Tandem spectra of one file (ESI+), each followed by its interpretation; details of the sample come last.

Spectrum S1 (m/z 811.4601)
811.461   100 (C44H68NaO12+ precursor)
589.481   6
329.028   5 (C14H10NaO8+)
270.986   5
Call: Best ion formula, uncertain: C44H68NaO12+. Estimated probability 0.83. RT = 19.6 min

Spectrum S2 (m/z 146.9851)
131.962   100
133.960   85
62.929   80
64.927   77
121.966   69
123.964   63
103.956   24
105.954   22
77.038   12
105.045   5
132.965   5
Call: Likely inorganic or metal-containing ion. Estimated probability 0.80. RT = 26.7 min

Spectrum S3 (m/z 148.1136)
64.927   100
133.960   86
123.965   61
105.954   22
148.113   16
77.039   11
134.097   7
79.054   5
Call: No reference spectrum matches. No confident formula. Low-mass fragments fit 134.097 C9H12N+, 79.054 C6H7+, 77.039 C6H5+. RT = 26.6 min

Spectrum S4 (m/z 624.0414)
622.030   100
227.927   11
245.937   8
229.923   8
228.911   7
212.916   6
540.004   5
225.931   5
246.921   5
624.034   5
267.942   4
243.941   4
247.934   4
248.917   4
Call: Likely inorganic or metal-containing ion. Estimated probability 0.80. RT = 6.5 min

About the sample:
Organism or sample type: Pseudo-nitzschia multistriata
Mass spectrometer: Bruker Daltonics maXis series
Material: cell pellet endo-metabolites
Medium: artificial sea water
Project: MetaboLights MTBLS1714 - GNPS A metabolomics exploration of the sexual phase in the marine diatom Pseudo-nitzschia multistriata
Tags: GNPS Metabolomics MetaboLights
